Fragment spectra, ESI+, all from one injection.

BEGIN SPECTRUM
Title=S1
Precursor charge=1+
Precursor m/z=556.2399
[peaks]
119.049 (157) <C8H7O+>
131.049 (677) <C9H7O+>
133.065 (80) <C9H9O+>
137.060 (616) <C8H9O2+>
147.044 (130) <C9H7O2+>
149.060 (85) <C9H9O2+>
151.075 (253) <C9H11O2+>
161.060 (999) <C10H9O2+>
162.067 (56)
163.075 (690) <C10H11O2+>
165.055 (91) <C9H9O3+>
175.075 (245) <C11H11O2+>
179.070 (409) <C10H11O3+>
187.075 (160) <C12H11O2+>
193.086 (67) <C11H13O3+>
205.086 (163) <C12H13O3+>
279.102 (92) <C18H15O3+>
291.101 (71) <C19H15O3+>
309.112 (119)
311.128 (221)
323.128 (73)
341.139 (108)
END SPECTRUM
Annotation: [M+NH4]+ of C26H34O12; a weak lead is COc1cc(C(OC2OC(CO)C(O)C(O)C2O)C(CO)Oc2ccc(C=CCO)cc2OC)ccc1O or something close to it. Estimated probability 0.53. Retention 228 s.
Possible structures for C26H34O12 [M+NH4]+ (probability): 30% Citrusin A, COc1cc(C=CCO)ccc1OC(CO)C(O)c1ccc(OC2OC(CO)C(O)C(O)C2O)c(OC)c1; 13% COc1ccc(C(OC2OC(CO)C(O)C(O)C2O)C(CO)Oc2ccc(C=CCO)cc2OC)cc1O; 11% COc1cc(C(OC2OC(CO)C(O)C(O)C2O)C(CO)Oc2ccc(C=CCO)cc2OC)ccc1O; 7% COc1cc(C(O)C(CO)Oc2ccc(C=CCOC3OC(CO)C(O)C(O)C3O)cc2OC)ccc1O; 7% COc1cc(C(O)C(COC2OC(CO)C(O)C(O)C2O)Oc2ccc(C=CCO)cc2OC)ccc1O; 32% something else

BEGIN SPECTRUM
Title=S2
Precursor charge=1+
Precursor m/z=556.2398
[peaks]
105.034 (65) <C7H5O+>
119.049 (127) <C8H7O+>
131.049 (672) <C9H7O+>
133.065 (77) <C9H9O+>
137.060 (642) <C8H9O2+>
147.044 (101) <C9H7O2+>
149.060 (67) <C9H9O2+>
151.075 (209) <C9H11O2+>
161.060 (999) <C10H9O2+>
163.075 (693) <C10H11O2+>
165.054 (83) <C9H9O3+>
175.075 (211) <C11H11O2+>
179.070 (388) <C10H11O3+>
187.076 (172) <C12H11O2+>
193.086 (58) <C11H13O3+>
205.086 (169) <C12H13O3+>
217.086 (56) <C13H13O3+>
279.102 (84) <C18H15O3+>
291.100 (82)
309.112 (101)
311.127 (180)
341.139 (117)
END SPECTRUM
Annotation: [M+NH4]+ of C26H34O12; a weak lead is COc1cc(C(OC2OC(CO)C(O)C(O)C2O)C(CO)Oc2ccc(C=CCO)cc2OC)ccc1O or something close to it. Estimated probability 0.53. Retention 228 s.
Possible structures for C26H34O12 [M+NH4]+ (probability): 30% Citrusin A, COc1cc(C=CCO)ccc1OC(CO)C(O)c1ccc(OC2OC(CO)C(O)C(O)C2O)c(OC)c1; 13% COc1ccc(C(OC2OC(CO)C(O)C(O)C2O)C(CO)Oc2ccc(C=CCO)cc2OC)cc1O; 11% COc1cc(C(OC2OC(CO)C(O)C(O)C2O)C(CO)Oc2ccc(C=CCO)cc2OC)ccc1O; 7% COc1cc(C(O)C(CO)Oc2ccc(C=CCOC3OC(CO)C(O)C(O)C3O)cc2OC)ccc1O; 7% COc1cc(C(O)C(COC2OC(CO)C(O)C(O)C2O)Oc2ccc(C=CCO)cc2OC)ccc1O; 32% something else

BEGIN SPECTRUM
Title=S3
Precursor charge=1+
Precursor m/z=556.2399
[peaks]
119.049 (179) <C8H7O+>
131.049 (988) <C9H7O+>
133.065 (93) <C9H9O+>
137.060 (724) <C8H9O2+>
147.044 (151) <C9H7O2+>
149.060 (76) <C9H9O2+>
151.075 (250) <C9H11O2+>
161.060 (999) <C10H9O2+>
163.075 (950) <C10H11O2+>
165.055 (71) <C9H9O3+>
175.075 (260) <C11H11O2+>
179.070 (489) <C10H11O3+>
187.075 (225) <C12H11O2+>
189.091 (73) <C12H13O2+>
193.086 (80) <C11H13O3+>
205.086 (233) <C12H13O3+>
279.102 (88) <C18H15O3+>
291.102 (81) <C19H15O3+>
309.111 (151)
311.128 (304)
323.127 (98)
341.139 (182)
END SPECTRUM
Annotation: [M+NH4]+ of C26H34O12; a weak lead is COc1cc(C(OC2OC(CO)C(O)C(O)C2O)C(CO)Oc2ccc(C=CCO)cc2OC)ccc1O or something close to it. Estimated probability 0.53. Retention 231 s.
Possible structures for C26H34O12 [M+NH4]+ (probability): 30% Citrusin A, COc1cc(C=CCO)ccc1OC(CO)C(O)c1ccc(OC2OC(CO)C(O)C(O)C2O)c(OC)c1; 13% COc1ccc(C(OC2OC(CO)C(O)C(O)C2O)C(CO)Oc2ccc(C=CCO)cc2OC)cc1O; 11% COc1cc(C(OC2OC(CO)C(O)C(O)C2O)C(CO)Oc2ccc(C=CCO)cc2OC)ccc1O; 7% COc1cc(C(O)C(CO)Oc2ccc(C=CCOC3OC(CO)C(O)C(O)C3O)cc2OC)ccc1O; 7% COc1cc(C(O)C(COC2OC(CO)C(O)C(O)C2O)Oc2ccc(C=CCO)cc2OC)ccc1O; 32% something else

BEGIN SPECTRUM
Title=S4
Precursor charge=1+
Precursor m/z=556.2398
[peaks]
119.049 (173) <C8H7O+>
131.049 (949) <C9H7O+>
133.065 (71) <C9H9O+>
137.060 (635) <C8H9O2+>
147.044 (147) <C9H7O2+>
149.060 (52) <C9H9O2+>
151.075 (234) <C9H11O2+>
161.060 (999) <C10H9O2+>
163.075 (937) <C10H11O2+>
165.055 (85) <C9H9O3+>
175.075 (267) <C11H11O2+>
179.070 (455) <C10H11O3+>
187.076 (167) <C12H11O2+>
193.086 (77) <C11H13O3+>
205.086 (199) <C12H13O3+>
217.086 (55) <C13H13O3+>
279.101 (99) <C18H15O3+>
291.101 (69) <C19H15O3+>
309.112 (130)
311.127 (206)
323.127 (106)
341.138 (130)
END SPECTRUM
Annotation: [M+NH4]+ of C26H34O12; a weak lead is COc1cc(C(OC2OC(CO)C(O)C(O)C2O)C(CO)Oc2ccc(C=CCO)cc2OC)ccc1O or something close to it. Estimated probability 0.53. Retention 232 s.
Possible structures for C26H34O12 [M+NH4]+ (probability): 30% Citrusin A, COc1cc(C=CCO)ccc1OC(CO)C(O)c1ccc(OC2OC(CO)C(O)C(O)C2O)c(OC)c1; 13% COc1ccc(C(OC2OC(CO)C(O)C(O)C2O)C(CO)Oc2ccc(C=CCO)cc2OC)cc1O; 11% COc1cc(C(OC2OC(CO)C(O)C(O)C2O)C(CO)Oc2ccc(C=CCO)cc2OC)ccc1O; 7% COc1cc(C(O)C(CO)Oc2ccc(C=CCOC3OC(CO)C(O)C(O)C3O)cc2OC)ccc1O; 7% COc1cc(C(O)C(COC2OC(CO)C(O)C(O)C2O)Oc2ccc(C=CCO)cc2OC)ccc1O; 32% something else

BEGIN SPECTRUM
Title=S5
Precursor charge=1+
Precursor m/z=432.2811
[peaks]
87.045 (59) <C4H7O2+>
89.060 (999) <C4H9O2+ (*CCOCCO)>
110.023 (56)
133.086 (758) <C6H13O3+ (*CCOCCOCCO)>
177.112 (252) <C8H17O4+ (*CCOCCOCCOCCO)>
415.252 (126)
END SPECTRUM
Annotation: Likely Nonaethylene glycol, OCCOCCOCCOCCOCCOCCOCCOCCOCCO (C18H38O10, [M+NH4]+). Estimated probability 0.88. Retention 234 s.
Possible structures for C18H38O10 [M+NH4]+ (probability): 88% Nonaethylene glycol, OCCOCCOCCOCCOCCOCCOCCOCCOCCO; 12% something else

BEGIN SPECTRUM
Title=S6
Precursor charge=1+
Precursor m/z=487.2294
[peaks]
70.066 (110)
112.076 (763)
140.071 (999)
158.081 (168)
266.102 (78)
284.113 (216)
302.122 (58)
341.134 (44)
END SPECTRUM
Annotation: Candidate ion formulas, none certain: C22H35N2O10+, score 0.58. Under C22H35N2O10+: assigned ions: 341.134 C15H21N2O7+, 284.113 C13H18NO6+, 266.102 C13H16NO5+, 158.081 C7H12NO3+, 140.071 C7H10NO2+, 112.076 C6H10NO+, 70.066 C4H8N+. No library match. Retention 235 s.

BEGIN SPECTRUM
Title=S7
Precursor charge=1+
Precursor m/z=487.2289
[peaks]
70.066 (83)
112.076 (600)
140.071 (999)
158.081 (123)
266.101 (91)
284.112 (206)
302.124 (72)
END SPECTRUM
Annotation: Candidate ion formulas, none certain: C22H35N2O10+, score 0.56. Under C22H35N2O10+: assigned ions: 302.124 C13H20NO7+, 284.112 C13H18NO6+, 158.081 C7H12NO3+, 140.071 C7H10NO2+, 112.076 C6H10NO+, 70.066 C4H8N+. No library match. Retention 236 s.

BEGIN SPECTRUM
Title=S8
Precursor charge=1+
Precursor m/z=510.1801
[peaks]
93.034 (47) <C6H5O+>
119.049 (77) <C8H7O+>
147.044 (66) <C9H7O2+>
149.060 (148) <C9H9O2+>
151.076 (145) <C9H11O2+>
153.091 (75) <C9H13O2+>
161.060 (140) <C10H9O2+>
167.070 (360) <C9H11O3+>
175.075 (115) <C11H11O2+>
177.055 (207) <C10H9O3+>
179.070 (208) <C10H11O3+>
181.086 (204) <C10H13O3+>
187.075 (108) <C12H11O2+>
191.070 (189) <C11H11O3+>
192.078 (111) <C11H12O3+•>
205.086 (498) <C12H13O3+>
209.081 (999) <C11H13O4+>
223.043 (78) <C11H11O3S+>
235.096 (106) <C13H15O4+>
339.122 (48) <C20H19O5+>
359.152 (58) <C17H27O6S+>
371.148 (46) <C21H23O6+>
END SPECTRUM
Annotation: Tentative composition C24H32NO9S+. Estimated probability 0.79. Retention 237 s.

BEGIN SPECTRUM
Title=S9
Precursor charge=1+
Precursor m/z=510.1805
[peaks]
93.034 (58) <C6H5O+>
119.049 (133) <C8H7O+>
121.065 (43) <C8H9O+>
147.043 (51) <C9H7O2+>
149.060 (165) <C9H9O2+>
151.075 (180) <C9H11O2+>
153.091 (55) <C9H13O2+>
161.060 (129) <C10H9O2+>
167.070 (308) <C9H11O3+>
175.075 (82) <C11H11O2+>
177.055 (268) <C10H9O3+>
179.070 (254) <C10H11O3+>
181.086 (185) <C10H13O3+>
187.076 (133) <C12H11O2+>
191.070 (187) <C11H11O3+>
192.078 (114) <C11H12O3+•>
205.086 (539) <C12H13O3+>
209.081 (999) <C11H13O4+>
223.042 (84) <C11H11O3S+>
235.096 (75) <C13H15O4+>
339.122 (58) <C20H19O5+>
END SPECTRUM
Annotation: Tentative composition C24H32NO9S+. Estimated probability 0.79. Retention 239 s.

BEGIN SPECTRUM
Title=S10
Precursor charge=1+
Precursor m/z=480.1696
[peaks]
91.055 (80) <C7H7+>
105.034 (90) <C7H5O+>
119.049 (411) <C8H7O+>
121.065 (65) <C8H9O+>
137.060 (999) <C8H9O2+>
147.044 (336) <C9H7O2+>
149.060 (133) <C9H9O2+>
151.075 (699) <C9H11O2+>
161.060 (432) <C10H9O2+>
162.067 (161) <C10H10O2+•>
165.055 (57) <C9H9O3+>
175.075 (337) <C11H11O2+>
179.070 (795) <C10H11O3+>
187.075 (171) <C12H11O2+>
193.032 (108) <C10H9O2S+>
193.086 (145) <C11H13O3+>
205.086 (409) <C12H13O3+>
279.102 (85) <C18H15O3+>
291.102 (74)
309.112 (300) <C19H17O4+>
311.129 (90)
341.140 (77) <C20H21O5+>
END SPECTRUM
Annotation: Tentative composition C23H30NO8S+. Estimated probability 0.79. Retention 240 s.

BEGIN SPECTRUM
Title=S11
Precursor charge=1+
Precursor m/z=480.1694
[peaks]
91.055 (66) <C7H7+>
105.034 (105) <C7H5O+>
119.050 (479) <C8H7O+>
131.049 (87) <C9H7O+>
137.060 (999) <C8H9O2+>
147.044 (326) <C9H7O2+>
149.060 (204) <C9H9O2+>
151.075 (630) <C9H11O2+>
161.059 (470) <C10H9O2+>
162.067 (195) <C10H10O2+•>
167.071 (110) <C9H11O3+>
175.075 (453) <C11H11O2+>
179.070 (755) <C10H11O3+>
187.075 (176) <C12H11O2+>
193.031 (146) <C10H9O2S+>
193.086 (107) <C11H13O3+>
205.087 (358) <C12H13O3+>
291.102 (111)
309.112 (364) <C19H17O4+>
311.130 (83)
329.138 (76) <C19H21O5+>
341.140 (103)
END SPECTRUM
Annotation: Tentative composition C23H30NO8S+. Estimated probability 0.79. Retention 241 s.

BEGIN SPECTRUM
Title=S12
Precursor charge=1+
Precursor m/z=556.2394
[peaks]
101.004 (90)
119.050 (328) <C8H7O+>
131.050 (113) <C9H7O+>
137.060 (999) <C8H9O2+>
147.044 (208) <C9H7O2+>
149.060 (118) <C9H9O2+>
151.076 (395) <C9H11O2+>
161.060 (441) <C10H9O2+>
163.075 (131) <C10H11O2+>
175.075 (250) <C11H11O2+>
179.070 (591) <C10H11O3+>
187.075 (145) <C12H11O2+>
193.086 (145) <C11H13O3+>
205.087 (392)
235.095 (97)
291.101 (107) <C19H15O3+>
309.113 (212)
311.128 (97)
321.353 (78)
329.138 (91) <C19H21O5+>
409.197 (89)
433.147 (107)
END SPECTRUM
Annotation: [M+NH4]+ of C26H34O12; a weak lead is COc1cc(C(OC2OC(CO)C(O)C(O)C2O)C(CO)Oc2ccc(C=CCO)cc2OC)ccc1O or something close to it. Estimated probability 0.52. Retention 243 s.
Possible structures for C26H34O12 [M+NH4]+ (probability): 30% Citrusin A, COc1cc(C=CCO)ccc1OC(CO)C(O)c1ccc(OC2OC(CO)C(O)C(O)C2O)c(OC)c1; 13% COc1ccc(C(OC2OC(CO)C(O)C(O)C2O)C(CO)Oc2ccc(C=CCO)cc2OC)cc1O; 11% COc1cc(C(OC2OC(CO)C(O)C(O)C2O)C(CO)Oc2ccc(C=CCO)cc2OC)ccc1O; 7% COc1cc(C(O)C(CO)Oc2ccc(C=CCOC3OC(CO)C(O)C(O)C3O)cc2OC)ccc1O; 7% COc1cc(C(O)C(COC2OC(CO)C(O)C(O)C2O)Oc2ccc(C=CCO)cc2OC)ccc1O; 32% something else

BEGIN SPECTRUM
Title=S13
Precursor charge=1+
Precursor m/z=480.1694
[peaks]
91.055 (59) <C7H7+>
105.034 (174) <C7H5O+>
119.050 (544) <C8H7O+>
137.060 (999) <C8H9O2+>
147.044 (327) <C9H7O2+>
149.060 (193) <C9H9O2+>
151.075 (700) <C9H11O2+>
161.059 (356) <C10H9O2+>
162.068 (186) <C10H10O2+•>
163.075 (82) <C10H11O2+>
175.075 (351) <C11H11O2+>
179.071 (846) <C10H11O3+>
187.075 (195) <C12H11O2+>
193.032 (122) <C10H9O2S+>
193.086 (124) <C11H13O3+>
205.086 (363) <C12H13O3+>
235.097 (77) <C13H15O4+>
279.101 (117) <C18H15O3+>
291.100 (60)
309.111 (291) <C19H17O4+>
311.127 (88)
341.140 (103)
END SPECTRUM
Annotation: Tentative composition C23H30NO8S+. Estimated probability 0.79. Retention 244 s.

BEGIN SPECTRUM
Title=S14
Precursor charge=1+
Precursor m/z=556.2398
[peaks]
105.034 (63) <C7H5O+>
119.049 (235) <C8H7O+>
131.049 (111) <C9H7O+>
137.060 (999) <C8H9O2+>
147.044 (190) <C9H7O2+>
149.060 (99) <C9H9O2+>
151.075 (436) <C9H11O2+>
161.060 (433) <C10H9O2+>
162.067 (91)
163.075 (210) <C10H11O2+>
175.075 (373) <C11H11O2+>
179.070 (592) <C10H11O3+>
187.076 (186) <C12H11O2+>
193.086 (125) <C11H13O3+>
205.086 (355) <C12H13O3+>
235.096 (80) <C13H15O4+>
279.101 (90) <C18H15O3+>
291.101 (71) <C19H15O3+>
309.112 (271)
311.128 (167)
329.138 (65) <C19H21O5+>
341.139 (112)
END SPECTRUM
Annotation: [M+NH4]+ of C26H34O12; a weak lead is COc1cc(C(OC2OC(CO)C(O)C(O)C2O)C(CO)Oc2ccc(C=CCO)cc2OC)ccc1O or something close to it. Estimated probability 0.53. Retention 244 s.
Possible structures for C26H34O12 [M+NH4]+ (probability): 30% Citrusin A, COc1cc(C=CCO)ccc1OC(CO)C(O)c1ccc(OC2OC(CO)C(O)C(O)C2O)c(OC)c1; 13% COc1ccc(C(OC2OC(CO)C(O)C(O)C2O)C(CO)Oc2ccc(C=CCO)cc2OC)cc1O; 11% COc1cc(C(OC2OC(CO)C(O)C(O)C2O)C(CO)Oc2ccc(C=CCO)cc2OC)ccc1O; 7% COc1cc(C(O)C(CO)Oc2ccc(C=CCOC3OC(CO)C(O)C(O)C3O)cc2OC)ccc1O; 7% COc1cc(C(O)C(COC2OC(CO)C(O)C(O)C2O)Oc2ccc(C=CCO)cc2OC)ccc1O; 32% something else

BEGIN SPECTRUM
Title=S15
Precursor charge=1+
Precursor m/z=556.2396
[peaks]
85.029 (79) <C4H5O2+>
119.049 (243) <C8H7O+>
127.039 (66) <C6H7O3+>
131.049 (208) <C9H7O+>
137.060 (999) <C8H9O2+>
147.044 (177) <C9H7O2+>
149.060 (74) <C9H9O2+>
151.075 (321) <C9H11O2+>
161.060 (505) <C10H9O2+>
163.075 (582) <C10H11O2+>
175.075 (378) <C11H11O2+>
179.070 (489) <C10H11O3+>
187.075 (201) <C12H11O2+>
193.086 (127) <C11H13O3+>
205.086 (134) <C12H13O3+>
217.086 (89) <C13H13O3+>
279.102 (128) <C18H15O3+>
291.100 (96)
309.112 (345)
311.128 (232)
323.128 (76)
341.138 (130)
END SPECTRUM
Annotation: [M+NH4]+ of C26H34O12; a weak lead is COc1cc(C(OC2OC(CO)C(O)C(O)C2O)C(CO)Oc2ccc(C=CCO)cc2OC)ccc1O or something close to it. Estimated probability 0.53. Retention 245 s.
Possible structures for C26H34O12 [M+NH4]+ (probability): 30% Citrusin A, COc1cc(C=CCO)ccc1OC(CO)C(O)c1ccc(OC2OC(CO)C(O)C(O)C2O)c(OC)c1; 13% COc1ccc(C(OC2OC(CO)C(O)C(O)C2O)C(CO)Oc2ccc(C=CCO)cc2OC)cc1O; 11% COc1cc(C(OC2OC(CO)C(O)C(O)C2O)C(CO)Oc2ccc(C=CCO)cc2OC)ccc1O; 7% COc1cc(C(O)C(CO)Oc2ccc(C=CCOC3OC(CO)C(O)C(O)C3O)cc2OC)ccc1O; 7% COc1cc(C(O)C(COC2OC(CO)C(O)C(O)C2O)Oc2ccc(C=CCO)cc2OC)ccc1O; 32% something else

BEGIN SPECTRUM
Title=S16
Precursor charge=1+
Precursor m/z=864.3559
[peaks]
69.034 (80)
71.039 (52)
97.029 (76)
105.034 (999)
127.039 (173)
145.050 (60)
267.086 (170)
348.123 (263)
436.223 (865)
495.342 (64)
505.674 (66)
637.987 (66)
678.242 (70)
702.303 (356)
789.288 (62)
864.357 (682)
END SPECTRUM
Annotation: Losses from the precursor: C6H10O5 to 702.303. Small ions: 145.050 C6H9O4+, 127.039 C6H7O3+, 97.029 C5H5O2+. Formula: undetermined. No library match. Retention 247 s.

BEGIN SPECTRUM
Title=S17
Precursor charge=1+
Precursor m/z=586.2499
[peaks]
93.034 (46) <C6H5O+>
149.060 (148) <C9H9O2+>
153.091 (83) <C9H13O2+>
161.060 (75) <C10H9O2+>
177.055 (203) <C10H9O3+>
181.086 (219) <C10H13O3+>
191.070 (96) <C11H11O3+>
193.086 (56) <C11H13O3+>
209.081 (999) <C11H13O4+>
END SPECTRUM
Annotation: [M+NH4]+ of C27H36O13; a weak lead is Citrusin B, COc1cc(C(O)C(CO)Oc2c(OC)cc(C=CCO)cc2OC)ccc1OC1OC(CO)C(O)C(O)C1O or something close to it. Estimated probability 0.52. Retention 247 s.
Possible structures for C27H36O13 [M+NH4]+ (probability): 30% Citrusin B, COc1cc(C(O)C(CO)Oc2c(OC)cc(C=CCO)cc2OC)ccc1OC1OC(CO)C(O)C(O)C1O; 11% Guaiacylglycerol beta-sinapyl ether 7-O-glucoside, COc1cc(C(OC2OC(CO)C(O)C(O)C2O)C(CO)Oc2c(OC)cc(C=CCO)cc2OC)ccc1O; 3% COc1cc(C(O)C(CO)Oc2c(OC)cc(C=CCOC3OC(CO)C(O)C(O)C3O)cc2OC)ccc1O; 56% something else

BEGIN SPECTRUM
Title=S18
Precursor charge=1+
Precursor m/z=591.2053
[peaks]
175.037 (31) <C8H8NaO3+>
185.042 (11) <C6H10NaO5+>
219.063 (51) <C10H12NaO4+>
232.071 (187) <C11H13NaO4+•>
233.078 (11) <C11H14NaO4+>
337.089 (19) <C14H18NaO8+>
351.105 (139) <C15H20NaO8+>
363.106 (18) <C16H20NaO8+>
365.121 (102) <C16H22NaO8+>
381.115 (34) <C16H22NaO9+>
429.152 (146) <C21H26NaO8+>
529.520 (8)
560.187 (15)
561.195 (9) <C26H34NaO12+>
591.205 (999) <C27H36NaO13+ (precursor)>
END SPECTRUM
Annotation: [M+Na]+ of C27H36O13; a weak lead is Citrusin B, COc1cc(C(O)C(CO)Oc2c(OC)cc(C=CCO)cc2OC)ccc1OC1OC(CO)C(O)C(O)C1O or something close to it. Likely class: Lignan glycosides. Estimated probability 0.61. Retention 248 s.
Possible structures for C27H36O13 [M+Na]+ (probability): 61% Citrusin B, COc1cc(C(O)C(CO)Oc2c(OC)cc(C=CCO)cc2OC)ccc1OC1OC(CO)C(O)C(O)C1O; 39% something else

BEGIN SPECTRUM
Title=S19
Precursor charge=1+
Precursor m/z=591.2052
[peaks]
135.846 (17)
175.037 (30) <C8H8NaO3+>
219.063 (41) <C10H12NaO4+>
226.948 (14)
232.070 (156) <C11H13NaO4+•>
351.104 (146) <C15H20NaO8+>
363.106 (23) <C16H20NaO8+>
365.118 (82)
429.152 (142) <C21H26NaO8+>
494.496 (17)
560.184 (24)
591.204 (999) <C27H36NaO13+ (precursor)>
END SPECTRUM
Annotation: [M+Na]+ of C27H36O13; a weak lead is Citrusin B, COc1cc(C(O)C(CO)Oc2c(OC)cc(C=CCO)cc2OC)ccc1OC1OC(CO)C(O)C(O)C1O or something close to it. Estimated probability 0.60. Retention 249 s.
Possible structures for C27H36O13 [M+Na]+ (probability): 60% Citrusin B, COc1cc(C(O)C(CO)Oc2c(OC)cc(C=CCO)cc2OC)ccc1OC1OC(CO)C(O)C(O)C1O; 40% something else

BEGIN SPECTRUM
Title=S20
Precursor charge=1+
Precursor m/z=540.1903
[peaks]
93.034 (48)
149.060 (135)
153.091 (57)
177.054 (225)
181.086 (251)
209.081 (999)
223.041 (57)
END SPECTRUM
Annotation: Candidate ion formulas, none certain: C19H35NNaO15+, score 0.46; C25H34NO10S+, score 0.25; C21H34NO15+, score 0.15. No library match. Retention 249 s.

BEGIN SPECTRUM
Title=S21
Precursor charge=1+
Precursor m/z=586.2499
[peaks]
149.060 (113) <C9H9O2+>
153.091 (69) <C9H13O2+>
161.059 (60) <C10H9O2+>
177.055 (180) <C10H9O3+>
181.086 (177) <C10H13O3+>
191.070 (91) <C11H11O3+>
193.086 (55) <C11H13O3+>
209.081 (999) <C11H13O4+>
END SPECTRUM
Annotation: [M+NH4]+ of C27H36O13; a weak lead is Citrusin B, COc1cc(C(O)C(CO)Oc2c(OC)cc(C=CCO)cc2OC)ccc1OC1OC(CO)C(O)C(O)C1O or something close to it. Estimated probability 0.52. Retention 249 s.
Possible structures for C27H36O13 [M+NH4]+ (probability): 30% Citrusin B, COc1cc(C(O)C(CO)Oc2c(OC)cc(C=CCO)cc2OC)ccc1OC1OC(CO)C(O)C(O)C1O; 11% Guaiacylglycerol beta-sinapyl ether 7-O-glucoside, COc1cc(C(OC2OC(CO)C(O)C(O)C2O)C(CO)Oc2c(OC)cc(C=CCO)cc2OC)ccc1O; 3% COc1cc(C(O)C(CO)Oc2c(OC)cc(C=CCOC3OC(CO)C(O)C(O)C3O)cc2OC)ccc1O; 56% something else

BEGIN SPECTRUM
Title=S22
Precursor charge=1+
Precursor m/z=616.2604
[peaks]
149.060 (101) <C9H9O2+>
153.091 (55) <C9H13O2+>
161.059 (139) <C10H9O2+>
177.055 (136) <C10H9O3+>
181.086 (176) <C10H13O3+>
191.070 (134) <C11H11O3+>
193.086 (193) <C11H13O3+>
209.081 (999) <C11H13O4+>
END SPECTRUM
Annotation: [M+NH4]+ of C28H38O14; a weak lead is COc1cc(C=CCO)cc(OC)c1OC(CO)C(O)c1cc(OC)c(OC2OC(CO)C(O)C(O)C2O)c(OC)c1 or something close to it. Estimated probability 0.52. Retention 249 s.
Possible structures for C28H38O14 [M+NH4]+ (probability): 11% COc1cc(C=CCO)cc(OC)c1OC(CO)C(O)c1cc(OC)c(OC2OC(CO)C(O)C(O)C2O)c(OC)c1; 9% COc1cc(C(O)C(COC2OC(CO)C(O)C(O)C2O)Oc2c(OC)cc(C=CCO)cc2OC)cc(OC)c1O; 4% COc1cc(C(O)C(CO)Oc2c(OC)cc(C=CCOC3OC(CO)C(O)C(O)C3O)cc2OC)cc(OC)c1O; 3% COc1cc(C(O)C(COC2C(O)OC(CO)C(O)C2O)Oc2c(OC)cc(C=CCO)cc2OC)cc(OC)c1O; 73% something else

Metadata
Species: Capparis spinosa
Acquired on: Orbitrap Fusion
Run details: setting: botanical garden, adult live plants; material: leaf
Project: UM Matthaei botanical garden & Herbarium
